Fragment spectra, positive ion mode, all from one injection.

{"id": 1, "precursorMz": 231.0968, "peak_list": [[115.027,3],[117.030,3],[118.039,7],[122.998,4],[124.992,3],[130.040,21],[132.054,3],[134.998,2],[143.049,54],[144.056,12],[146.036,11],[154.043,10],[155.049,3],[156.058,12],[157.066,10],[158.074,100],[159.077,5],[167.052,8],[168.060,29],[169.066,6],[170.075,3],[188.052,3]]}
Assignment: Fragments with one fitting formula: 130.040 C7H4N3+. RT 1.7 min.

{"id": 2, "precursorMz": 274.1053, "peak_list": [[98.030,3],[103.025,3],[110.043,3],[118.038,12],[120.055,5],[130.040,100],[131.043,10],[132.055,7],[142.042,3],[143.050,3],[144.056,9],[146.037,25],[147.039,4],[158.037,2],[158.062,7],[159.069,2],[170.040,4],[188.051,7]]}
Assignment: Fragments with one fitting formula: 144.056 C8H6N3+, 132.055 C7H6N3+, 130.040 C7H4N3+. RT 1.7 min.

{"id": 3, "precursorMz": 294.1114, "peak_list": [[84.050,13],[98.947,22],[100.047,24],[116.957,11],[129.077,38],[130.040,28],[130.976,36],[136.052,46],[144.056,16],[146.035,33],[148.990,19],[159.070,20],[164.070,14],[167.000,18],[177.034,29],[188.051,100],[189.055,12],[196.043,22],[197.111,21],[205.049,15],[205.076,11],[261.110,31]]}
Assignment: Fragments with one fitting formula: 144.056 C8H6N3+, 130.040 C7H4N3+. RT 1.7 min.

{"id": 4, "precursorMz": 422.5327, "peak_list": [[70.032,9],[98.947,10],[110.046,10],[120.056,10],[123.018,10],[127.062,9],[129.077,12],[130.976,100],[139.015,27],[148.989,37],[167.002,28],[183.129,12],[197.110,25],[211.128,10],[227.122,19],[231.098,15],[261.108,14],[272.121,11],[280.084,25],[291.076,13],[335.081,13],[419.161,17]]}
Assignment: Reads as inorganic or metal-containing ion. This scan alone may not settle the call. RT 1.8 min.

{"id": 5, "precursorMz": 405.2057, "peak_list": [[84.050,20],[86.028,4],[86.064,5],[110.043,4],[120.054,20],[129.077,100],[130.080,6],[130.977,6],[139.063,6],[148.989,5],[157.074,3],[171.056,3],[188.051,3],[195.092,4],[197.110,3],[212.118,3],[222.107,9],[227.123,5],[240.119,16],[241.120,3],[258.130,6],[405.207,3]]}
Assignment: Probably not a sample metabolite as such: magnesium adduct ion, MgC14H34N2O8Na+. RT 2.1 min.

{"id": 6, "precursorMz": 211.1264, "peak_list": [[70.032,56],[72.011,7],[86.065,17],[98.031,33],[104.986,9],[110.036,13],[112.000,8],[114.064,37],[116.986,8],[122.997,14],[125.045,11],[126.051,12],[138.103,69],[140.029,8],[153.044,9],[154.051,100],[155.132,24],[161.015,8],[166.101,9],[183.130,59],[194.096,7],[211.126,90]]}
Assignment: Unknown. RT 2.1 min.

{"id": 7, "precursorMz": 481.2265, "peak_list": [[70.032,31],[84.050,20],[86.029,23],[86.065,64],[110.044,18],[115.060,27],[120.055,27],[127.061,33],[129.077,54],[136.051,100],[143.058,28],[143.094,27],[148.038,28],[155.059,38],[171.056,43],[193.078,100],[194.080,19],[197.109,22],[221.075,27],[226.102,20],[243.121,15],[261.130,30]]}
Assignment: Not annotated. RT 2.5 min.

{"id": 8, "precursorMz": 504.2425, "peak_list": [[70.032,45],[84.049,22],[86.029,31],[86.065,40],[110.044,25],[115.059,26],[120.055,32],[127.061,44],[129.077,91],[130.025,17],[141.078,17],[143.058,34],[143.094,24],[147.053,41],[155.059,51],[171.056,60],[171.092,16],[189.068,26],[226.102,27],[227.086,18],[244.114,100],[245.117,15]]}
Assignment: Fragments with one fitting formula: 171.092 C11H11N2+. RT 2.6 min.

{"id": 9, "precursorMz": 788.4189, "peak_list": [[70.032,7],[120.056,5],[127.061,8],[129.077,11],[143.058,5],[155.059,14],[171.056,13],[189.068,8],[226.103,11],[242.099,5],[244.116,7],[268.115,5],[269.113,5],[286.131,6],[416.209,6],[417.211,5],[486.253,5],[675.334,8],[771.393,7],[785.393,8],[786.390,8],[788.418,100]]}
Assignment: No annotation. RT 2.7 min.

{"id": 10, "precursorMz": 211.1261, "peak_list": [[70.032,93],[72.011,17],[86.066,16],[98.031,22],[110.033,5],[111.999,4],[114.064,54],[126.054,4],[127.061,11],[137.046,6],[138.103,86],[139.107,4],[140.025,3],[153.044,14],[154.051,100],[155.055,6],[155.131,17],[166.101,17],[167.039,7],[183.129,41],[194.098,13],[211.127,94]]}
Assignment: Losses from the precursor: NH3 to 194.098. RT 2.7 min.

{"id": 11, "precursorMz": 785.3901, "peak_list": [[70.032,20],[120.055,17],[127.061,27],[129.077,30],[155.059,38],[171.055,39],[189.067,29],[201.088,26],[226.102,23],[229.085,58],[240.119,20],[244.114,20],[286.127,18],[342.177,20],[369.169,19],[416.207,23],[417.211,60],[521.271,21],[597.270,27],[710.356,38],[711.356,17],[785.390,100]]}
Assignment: Losses from the precursor: C2H5NO2 to 710.356. RT 2.7 min.

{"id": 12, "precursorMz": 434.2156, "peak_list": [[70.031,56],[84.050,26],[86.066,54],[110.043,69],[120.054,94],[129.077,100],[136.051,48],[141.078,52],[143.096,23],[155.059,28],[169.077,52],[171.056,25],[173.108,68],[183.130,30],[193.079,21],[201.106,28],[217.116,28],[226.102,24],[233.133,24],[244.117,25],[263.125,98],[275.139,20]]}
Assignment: Fragments with one fitting formula: 173.108 C11H13N2+. RT 2.8 min.

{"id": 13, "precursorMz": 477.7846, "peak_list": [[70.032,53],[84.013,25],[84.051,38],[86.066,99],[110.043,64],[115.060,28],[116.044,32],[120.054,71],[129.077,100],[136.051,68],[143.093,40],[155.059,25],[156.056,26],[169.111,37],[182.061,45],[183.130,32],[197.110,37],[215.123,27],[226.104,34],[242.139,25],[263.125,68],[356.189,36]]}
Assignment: Fragments with one fitting formula: 156.056 C9H6N3+, 143.093 C5H11N4O+. RT 2.9 min.

{"id": 14, "precursorMz": 659.3416, "peak_list": [[70.032,23],[86.066,12],[115.060,12],[120.055,29],[129.077,19,"C4H9N4O+"],[141.078,26],[155.059,17],[169.076,43,"C11H9N2+"],[171.055,15,"C10H7N2O+"],[199.090,26],[217.116,15],[227.086,51,"C18H11+"],[229.102,23,"C6H17N2O7+"],[229.138,23],[244.114,12,"C6H18N3O7+"],[245.112,12,"C8H15N5O4+•"],[247.112,11,"C18H15O+"],[263.124,11],[344.172,100,"C17H22N5O3+"],[345.175,23],[491.247,16,"C19H35N6O9+"],[659.338,24,"C32H47N6O9+ (precursor)"]]}
Assignment: Ion formula probably C32H47N6O9+. This spectrum alone may not be enough to confirm it. RT 3.0 min.
Chance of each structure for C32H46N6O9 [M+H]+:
  CC(N)C(=O)N1CCCC1C(=O)NC(Cc1ccccc1)C(=O)N1CCCC1C(=O)NC(CCC(=O)O)C(=O)NC(C(=O)O)C(C)C (in silico): 0.17
  not listed: 0.83

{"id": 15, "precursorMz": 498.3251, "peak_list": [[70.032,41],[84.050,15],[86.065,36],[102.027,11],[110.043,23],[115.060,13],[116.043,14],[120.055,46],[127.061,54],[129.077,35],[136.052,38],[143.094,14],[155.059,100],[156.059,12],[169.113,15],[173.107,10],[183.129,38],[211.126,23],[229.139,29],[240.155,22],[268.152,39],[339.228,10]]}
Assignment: Fragments with one fitting formula: 173.107 C11H13N2+. RT 3.1 min.

{"id": 16, "precursorMz": 742.4521, "peak_list": [[127.061,17,"C4H7N4O+"],[155.059,46],[183.130,77],[211.127,99],[212.130,13],[217.117,12],[231.154,32],[245.114,13,"C10H17N2O5+"],[284.127,25,"C15H16N4O2+•"],[302.139,26,"C17H20NO4+"],[324.218,47,"C19H26N5+"],[370.205,12,"C11H28N7O7+"],[371.201,16,"C26H27O2+"],[399.196,31,"C27H27O3+"],[441.302,100],[442.305,28],[484.289,29],[512.284,34],[597.375,20,"C32H49N6O5+"],[625.371,38,"C33H49N6O6+"],[626.373,18],[742.452,46,"C38H60N7O8+ (precursor)"]]}
Assignment: Ion formula probably C38H60N7O8+. This spectrum alone may not be enough to confirm it. RT 3.5 min.
Chance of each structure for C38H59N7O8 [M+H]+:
  CCC(C)C(NC(=O)C(NC(=O)C1CCCN1C(=O)C(Cc1ccccc1)NC(=O)C1CCCN1C(=O)CN)C(C)CC)C(=O)NC(C(=O)O)C(C)C: 0.13
  CCC(C)C(NC(=O)C1CCCN1C(=O)C(Cc1ccccc1)NC(=O)C1CCCN1C(=O)CN)C(=O)NC(CC(C)C)C(=O)NC(C(=O)O)C(C)C: 0.07
  not listed: 0.80

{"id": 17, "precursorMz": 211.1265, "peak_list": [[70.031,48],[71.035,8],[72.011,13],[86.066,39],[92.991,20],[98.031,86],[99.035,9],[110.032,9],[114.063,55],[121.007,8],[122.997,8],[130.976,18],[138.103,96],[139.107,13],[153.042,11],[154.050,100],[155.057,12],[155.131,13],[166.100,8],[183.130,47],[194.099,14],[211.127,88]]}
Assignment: Losses from the precursor: NH3 to 194.099. RT 3.9 min.

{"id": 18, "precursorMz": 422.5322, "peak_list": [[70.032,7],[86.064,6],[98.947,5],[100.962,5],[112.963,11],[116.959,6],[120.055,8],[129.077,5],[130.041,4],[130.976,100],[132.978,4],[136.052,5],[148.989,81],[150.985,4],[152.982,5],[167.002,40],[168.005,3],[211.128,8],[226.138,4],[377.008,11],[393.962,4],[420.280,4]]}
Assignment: Reads as inorganic or metal-containing ion. RT 4.1 min.

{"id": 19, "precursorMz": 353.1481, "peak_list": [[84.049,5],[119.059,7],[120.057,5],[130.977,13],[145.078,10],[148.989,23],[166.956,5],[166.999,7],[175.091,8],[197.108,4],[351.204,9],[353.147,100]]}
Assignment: Ion formula probably C18H22N2NaO4+. This scan alone may not settle the call. RT 4.2 min.

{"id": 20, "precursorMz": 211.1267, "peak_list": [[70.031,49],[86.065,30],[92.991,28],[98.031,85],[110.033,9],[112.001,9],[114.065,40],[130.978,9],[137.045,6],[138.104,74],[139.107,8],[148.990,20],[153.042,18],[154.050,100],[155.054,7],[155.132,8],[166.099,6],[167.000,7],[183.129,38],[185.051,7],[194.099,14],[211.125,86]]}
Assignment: Losses from the precursor: NH3 to 194.099. RT 4.6 min.

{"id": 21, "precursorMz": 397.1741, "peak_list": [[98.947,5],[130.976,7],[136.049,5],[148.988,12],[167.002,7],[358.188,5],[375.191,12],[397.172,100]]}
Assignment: Ion formula probably C20H26N2NaO5+. This scan alone may not settle the call. RT 4.6 min.

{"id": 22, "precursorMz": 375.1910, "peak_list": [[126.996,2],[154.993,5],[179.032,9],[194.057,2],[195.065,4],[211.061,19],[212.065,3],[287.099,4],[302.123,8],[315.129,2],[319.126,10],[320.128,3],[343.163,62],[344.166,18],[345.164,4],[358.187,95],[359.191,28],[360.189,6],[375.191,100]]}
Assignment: Losses from the precursor: CH4O to 343.163, C4H8 to 319.126. RT 4.6 min.

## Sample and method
Organism: Staphylococcus sp.
Acquired on: impact HD
Run details: extract: SPE HLB, 100% MeOH elution; setting: human skin isolate; material: culture extract of skin isolate; medium: TSB
Title: Human Skin Microbiome Isolates
